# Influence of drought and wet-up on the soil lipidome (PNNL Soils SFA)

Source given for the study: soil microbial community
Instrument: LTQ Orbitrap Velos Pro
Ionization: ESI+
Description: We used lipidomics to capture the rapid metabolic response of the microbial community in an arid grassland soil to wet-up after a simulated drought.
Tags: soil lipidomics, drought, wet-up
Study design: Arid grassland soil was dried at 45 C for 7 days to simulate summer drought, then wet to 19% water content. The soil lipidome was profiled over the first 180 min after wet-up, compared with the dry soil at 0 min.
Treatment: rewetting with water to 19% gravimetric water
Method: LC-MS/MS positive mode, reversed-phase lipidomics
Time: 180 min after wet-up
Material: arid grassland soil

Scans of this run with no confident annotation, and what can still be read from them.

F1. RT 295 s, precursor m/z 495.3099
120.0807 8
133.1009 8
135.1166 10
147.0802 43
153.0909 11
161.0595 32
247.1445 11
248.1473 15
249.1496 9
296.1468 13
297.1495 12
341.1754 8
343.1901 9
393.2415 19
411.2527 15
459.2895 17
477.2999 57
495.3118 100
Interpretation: Mass differences fit H2O to 477.2999, 2 H2O to 459.2895. Low-mass fragments fit 153.0909 C9H13O2+, 135.1166 C10H15+, 133.1009 C10H13+, 120.0807 C8H10N+. No confident formula. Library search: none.

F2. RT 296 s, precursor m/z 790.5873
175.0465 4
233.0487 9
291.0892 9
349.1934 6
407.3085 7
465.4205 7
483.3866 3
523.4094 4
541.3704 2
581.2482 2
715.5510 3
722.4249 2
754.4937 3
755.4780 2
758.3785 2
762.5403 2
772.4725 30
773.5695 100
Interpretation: Ion formula C39H84NO14+; adduct and structure open. A better scan would help confirm this.

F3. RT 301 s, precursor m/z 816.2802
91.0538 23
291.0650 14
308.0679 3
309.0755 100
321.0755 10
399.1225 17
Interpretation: Ion formula probably C50H42NO10+.
Fragment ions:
- m/z 91.0538 C7H7+
- m/z 291.0650 C18H11O4+
- m/z 309.0755 C18H13O5+
- m/z 321.0755 C19H13O5+
- m/z 399.1225 C25H19O5+
Possible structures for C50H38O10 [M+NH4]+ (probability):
- 0.45 O=C(Cc1ccccc1)Oc1c(OC(=O)Cc2ccccc2)c(-c2ccc(O)cc2)c(OC(=O)Cc2ccccc2)c(OC(=O)Cc2ccccc2)c1-c1ccc(O)cc1
- 0.55 other

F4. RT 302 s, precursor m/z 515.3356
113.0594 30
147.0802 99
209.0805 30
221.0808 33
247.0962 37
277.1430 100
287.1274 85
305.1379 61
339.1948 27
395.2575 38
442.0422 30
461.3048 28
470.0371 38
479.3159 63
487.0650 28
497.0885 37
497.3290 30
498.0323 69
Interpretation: Likely formula C31H46O6 ([M+H]+, ion C31H47O6+).
Fragment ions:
- m/z 113.0594 C6H9O2+
- m/z 147.0802 C10H11O+
- m/z 209.0805 C11H13O4+
- m/z 221.0808 C12H13O4+
- m/z 247.0962 C14H15O4+
- m/z 277.1430 C16H21O4+
- m/z 287.1274 C17H19O4+
- m/z 305.1379 C17H21O5+
- m/z 339.1948 C22H27O3+ loss of C9H20O3
- m/z 395.2575 C26H35O3+ loss of C5H12O3
- m/z 461.3048 C31H41O3+ loss of 3 H2O
- m/z 479.3159 C31H43O4+ loss of 2 H2O

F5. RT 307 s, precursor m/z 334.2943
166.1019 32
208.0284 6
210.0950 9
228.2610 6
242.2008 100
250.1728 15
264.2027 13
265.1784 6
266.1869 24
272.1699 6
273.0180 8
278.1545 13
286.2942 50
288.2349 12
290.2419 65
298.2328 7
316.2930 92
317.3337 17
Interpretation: Ion formula probably C18H40NO4+. A better scan would help confirm this. Much of the strong signal is not assigned to this ion.

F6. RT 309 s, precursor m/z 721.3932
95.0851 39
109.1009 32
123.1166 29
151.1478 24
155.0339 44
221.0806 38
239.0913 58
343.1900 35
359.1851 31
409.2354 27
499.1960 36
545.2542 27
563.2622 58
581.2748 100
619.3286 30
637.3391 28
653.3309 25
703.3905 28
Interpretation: Mass differences fit C5H8 to 653.3309. Tentative formulas, best first: C42H57O10+ 0.53. If right, neutral C42H56O10, [M+H]+. Assuming C42H57O10+: fragment formulas: 653.3309 C37H49O10+, 581.2748 C33H41O9+, 563.2622 C33H39O8+, 545.2542 C33H37O7+, 499.1960 C27H31O9+, 409.2354 C26H33O4+, 359.1851 C21H27O5+, 343.1900 C21H27O4+, 239.0913 C12H15O5+, 221.0806 C12H13O4+, 155.0339 C7H7O4+, 151.1478 C11H19+, 123.1166 C9H15+, 109.1009 C8H13+, 95.0851 C7H11+. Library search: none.

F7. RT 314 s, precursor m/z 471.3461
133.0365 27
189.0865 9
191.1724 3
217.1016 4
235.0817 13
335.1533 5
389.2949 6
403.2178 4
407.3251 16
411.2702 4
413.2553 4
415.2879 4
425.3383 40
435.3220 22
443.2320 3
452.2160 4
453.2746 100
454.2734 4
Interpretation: Ion formula probably C30H47O4+. Much of the strong signal is not assigned to this ion.

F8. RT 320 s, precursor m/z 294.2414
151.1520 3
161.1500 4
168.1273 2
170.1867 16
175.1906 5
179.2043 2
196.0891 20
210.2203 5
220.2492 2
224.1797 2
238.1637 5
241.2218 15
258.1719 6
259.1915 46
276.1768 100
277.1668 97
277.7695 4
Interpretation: Ion formula C18H32NO2+; adduct and structure open. A better scan would help confirm this. Much of the strong signal is not assigned to this ion.

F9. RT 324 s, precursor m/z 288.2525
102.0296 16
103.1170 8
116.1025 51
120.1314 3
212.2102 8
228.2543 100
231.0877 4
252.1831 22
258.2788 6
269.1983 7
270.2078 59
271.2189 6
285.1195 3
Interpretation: Ion formula probably C16H34NO3+. Much of the strong signal is not assigned to this ion.

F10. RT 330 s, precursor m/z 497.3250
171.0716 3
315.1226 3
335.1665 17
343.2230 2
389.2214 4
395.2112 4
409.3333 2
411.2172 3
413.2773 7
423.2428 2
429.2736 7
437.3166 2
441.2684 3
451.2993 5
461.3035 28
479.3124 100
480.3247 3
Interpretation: Ion formula probably C31H45O5+.
Fragment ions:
- m/z 461.3035 C31H41O3+ loss of 2 H2O
- m/z 479.3124 C31H43O4+ loss of H2O

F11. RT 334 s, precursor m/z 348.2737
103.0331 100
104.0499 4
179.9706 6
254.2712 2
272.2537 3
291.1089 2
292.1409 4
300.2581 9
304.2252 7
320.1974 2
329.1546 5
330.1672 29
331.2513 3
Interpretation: Ion formula probably C18H38NO5+. A better scan would help confirm this. Much of the strong signal is not assigned to this ion.

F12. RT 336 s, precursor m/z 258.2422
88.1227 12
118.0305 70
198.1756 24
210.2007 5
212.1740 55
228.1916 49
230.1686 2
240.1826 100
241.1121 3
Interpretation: Ion formula probably C15H32NO2+. A better scan would help confirm this. Much of the strong signal is not assigned to this ion.

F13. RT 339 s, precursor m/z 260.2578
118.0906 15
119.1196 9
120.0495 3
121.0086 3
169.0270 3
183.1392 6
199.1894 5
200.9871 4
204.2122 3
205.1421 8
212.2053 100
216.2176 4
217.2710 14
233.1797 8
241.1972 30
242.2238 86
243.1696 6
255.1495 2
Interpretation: Ion formula probably C15H34NO2+. Much of the strong signal is not assigned to this ion.

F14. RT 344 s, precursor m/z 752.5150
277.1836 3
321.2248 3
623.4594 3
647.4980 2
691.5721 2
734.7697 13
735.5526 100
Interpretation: Ion formula C38H74NO13+; adduct and structure open. A better scan would help confirm this. Much of the strong signal is not assigned to this ion.

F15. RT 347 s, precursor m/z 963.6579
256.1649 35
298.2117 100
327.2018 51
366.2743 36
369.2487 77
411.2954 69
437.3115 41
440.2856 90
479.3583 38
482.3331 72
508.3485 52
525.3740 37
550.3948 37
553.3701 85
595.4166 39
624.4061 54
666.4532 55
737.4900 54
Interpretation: Ion formula probably C48H87N10O10+. This ion alone may not settle the call.
Fragment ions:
- m/z 256.1649 C12H22N3O3+
- m/z 298.2117 C15H28N3O3+
- m/z 366.2743 C20H36N3O3+
- m/z 624.4061 C30H54N7O7+

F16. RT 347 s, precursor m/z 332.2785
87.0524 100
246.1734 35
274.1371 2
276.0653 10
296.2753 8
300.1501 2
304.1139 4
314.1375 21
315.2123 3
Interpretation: Ion formula probably C18H38NO4+.

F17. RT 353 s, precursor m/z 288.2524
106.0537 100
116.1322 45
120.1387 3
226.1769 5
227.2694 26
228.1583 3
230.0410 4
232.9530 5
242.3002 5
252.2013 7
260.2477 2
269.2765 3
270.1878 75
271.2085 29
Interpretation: Ion formula probably C16H34NO3+. Much of the strong signal is not assigned to this ion.

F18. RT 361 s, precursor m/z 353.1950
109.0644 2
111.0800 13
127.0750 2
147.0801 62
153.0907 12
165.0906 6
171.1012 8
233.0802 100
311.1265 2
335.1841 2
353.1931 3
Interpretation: Likely formula C19H28O6 ([M+H]+, ion C19H29O6+).

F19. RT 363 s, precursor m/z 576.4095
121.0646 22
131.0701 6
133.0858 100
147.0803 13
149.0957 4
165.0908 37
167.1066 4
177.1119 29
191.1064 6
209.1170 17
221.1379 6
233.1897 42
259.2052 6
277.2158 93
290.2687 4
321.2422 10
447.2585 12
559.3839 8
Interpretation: Tentatively Anapoe-X-114, CC(C)(C)CC(C)(C)c1ccc(OCCOCCOCCOCCOCCOCCOCCOCCO)cc1 (C30H54O9, [M+NH4]+).
Fragment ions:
- m/z 121.0646 C8H9O+
- m/z 131.0701 C6H11O3+
- m/z 133.0858 C6H13O3+
- m/z 147.0803 C10H11O+
- m/z 149.0957 C10H13O+
- m/z 165.0908 C10H13O2+
- m/z 177.1119 C8H17O4+
- m/z 191.1064 C12H15O2+
- m/z 209.1170 C12H17O3+
- m/z 221.1379 C10H21O5+
- m/z 233.1897 C16H25O+
- m/z 259.2052 C18H27O+
- m/z 277.2158 C18H29O2+
- m/z 290.2687 C16H36NO3+
- m/z 447.2585 C22H39O9+ loss of C8H19N
- m/z 559.3839 C30H55O9+ loss of NH3
Possible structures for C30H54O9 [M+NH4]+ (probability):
- 0.61 Anapoe-X-114, CC(C)(C)CC(C)(C)c1ccc(OCCOCCOCCOCCOCCOCCOCCOCCO)cc1
- 0.39 other

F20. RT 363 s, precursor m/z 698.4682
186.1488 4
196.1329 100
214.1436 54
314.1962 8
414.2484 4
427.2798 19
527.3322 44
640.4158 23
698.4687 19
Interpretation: No confident formula. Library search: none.

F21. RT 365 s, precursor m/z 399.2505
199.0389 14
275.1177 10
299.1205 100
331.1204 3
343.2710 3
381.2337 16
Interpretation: Ion formula probably C18H40O7P+. A better scan would help confirm this. Much of the strong signal is not assigned to this ion.

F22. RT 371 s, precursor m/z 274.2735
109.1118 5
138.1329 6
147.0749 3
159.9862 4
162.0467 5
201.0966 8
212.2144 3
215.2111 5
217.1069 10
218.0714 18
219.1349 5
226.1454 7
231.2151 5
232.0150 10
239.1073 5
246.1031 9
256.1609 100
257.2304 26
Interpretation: Ion formula probably C16H36NO2+. Much of the strong signal is not assigned to this ion.

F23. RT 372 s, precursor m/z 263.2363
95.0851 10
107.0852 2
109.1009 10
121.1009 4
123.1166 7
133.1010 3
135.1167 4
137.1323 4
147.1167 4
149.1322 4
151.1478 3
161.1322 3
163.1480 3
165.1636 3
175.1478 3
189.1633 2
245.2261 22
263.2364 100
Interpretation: Likely the lipid FA 18:2 (C18H32O2, [M+H-H2O]+).
Fragment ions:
- m/z 95.0851 C7H11+ loss of C11H20O
- m/z 107.0852 C8H11+ loss of C10H20O
- m/z 109.1009 C8H13+ loss of C10H18O
- m/z 121.1009 C9H13+ loss of C9H18O
- m/z 123.1166 C9H15+ loss of C9H16O
- m/z 133.1010 C10H13+ loss of C8H18O
- m/z 135.1167 C10H15+ loss of C8H16O
- m/z 137.1323 C10H17+ loss of C8H14O
- m/z 147.1167 C11H15+ loss of C7H16O
- m/z 149.1322 C11H17+ loss of C7H14O
- m/z 151.1478 C11H19+ loss of C7H12O
- m/z 161.1322 C12H17+ loss of C6H14O
- m/z 163.1480 C12H19+ loss of C6H12O
- m/z 165.1636 C12H21+ loss of C6H10O
- m/z 175.1478 C13H19+ loss of C5H12O
- m/z 189.1633 C14H21+ loss of C4H10O
- m/z 245.2261 C18H29+ loss of H2O
- m/z 263.2364 C18H31O+ (precursor)

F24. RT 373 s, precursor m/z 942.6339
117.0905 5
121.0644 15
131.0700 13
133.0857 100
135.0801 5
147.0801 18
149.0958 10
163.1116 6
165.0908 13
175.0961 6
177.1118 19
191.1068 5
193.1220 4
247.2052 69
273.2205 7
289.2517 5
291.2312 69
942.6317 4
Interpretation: Tentatively CCCCCCCCCc1ccc(OCCOCCOCCOCCOCCOCCOCCOCCOCCOCCOCCOCCOCCOCCOCCOCCO)cc1 or a related isomer (C47H88O17, [M+NH4]+).
Fragment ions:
- m/z 117.0905 C6H13O2+
- m/z 121.0644 C8H9O+
- m/z 131.0700 C6H11O3+
- m/z 133.0857 C6H13O3+
- m/z 135.0801 C9H11O+
- m/z 147.0801 C10H11O+
- m/z 149.0958 C10H13O+
- m/z 163.1116 C11H15O+
- m/z 165.0908 C10H13O2+
- m/z 175.0961 C8H15O4+
- m/z 177.1118 C8H17O4+
- m/z 191.1068 C12H15O2+
- m/z 193.1220 C12H17O2+
- m/z 247.2052 C17H27O+
- m/z 273.2205 C19H29O+
- m/z 289.2517 C20H33O+
- m/z 291.2312 C19H31O2+
- m/z 942.6317 C47H92NO17+ (precursor)
Possible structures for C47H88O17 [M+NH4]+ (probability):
- 0.19 CCCCCCCCCc1ccc(OCCOCCOCCOCCOCCOCCOCCOCCOCCOCCOCCOCCOCCOCCOCCOCCO)cc1
- 0.05 CCCCCC(C)(CC)c1ccc(OCCOCCOCCOCCOCCOCCOCCOCCOCCOCCOCCOCCOCCOCCOCCOCCO)cc1
- 0.04 CCCCCCC(C)(C)c1ccc(OCCOCCOCCOCCOCCOCCOCCOCCOCCOCCOCCOCCOCCOCCOCCOCCO)cc1
- 0.03 CCCC(C)(CC(C)C)c1ccc(OCCOCCOCCOCCOCCOCCOCCOCCOCCOCCOCCOCCOCCOCCOCCOCCO)cc1
- 0.69 other

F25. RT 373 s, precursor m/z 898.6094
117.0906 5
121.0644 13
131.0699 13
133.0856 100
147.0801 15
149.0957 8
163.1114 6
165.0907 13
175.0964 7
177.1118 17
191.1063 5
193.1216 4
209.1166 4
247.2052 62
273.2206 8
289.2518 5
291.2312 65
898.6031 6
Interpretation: Tentatively CCCCCCCCCc1ccc(OCCOCCOCCOCCOCCOCCOCCOCCOCCOCCOCCOCCOCCOCCOCCO)cc1 or a related isomer (C45H84O16, [M+NH4]+).
Fragment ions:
- m/z 117.0906 C6H13O2+
- m/z 121.0644 C8H9O+
- m/z 131.0699 C6H11O3+
- m/z 133.0856 C6H13O3+
- m/z 147.0801 C10H11O+
- m/z 149.0957 C10H13O+
- m/z 163.1114 C11H15O+
- m/z 165.0907 C10H13O2+
- m/z 175.0964 C8H15O4+
- m/z 177.1118 C8H17O4+
- m/z 191.1063 C12H15O2+
- m/z 193.1216 C12H17O2+
- m/z 209.1166 C12H17O3+
- m/z 247.2052 C17H27O+
- m/z 273.2206 C19H29O+
- m/z 289.2518 C20H33O+
- m/z 291.2312 C19H31O2+
- m/z 898.6031 C45H88NO16+ (precursor)
Possible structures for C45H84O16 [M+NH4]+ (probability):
- 0.25 CCCCCCCCCc1ccc(OCCOCCOCCOCCOCCOCCOCCOCCOCCOCCOCCOCCOCCOCCOCCO)cc1
- 0.04 CCCCCC(C)(CC)c1ccc(OCCOCCOCCOCCOCCOCCOCCOCCOCCOCCOCCOCCOCCOCCOCCO)cc1
- 0.71 other
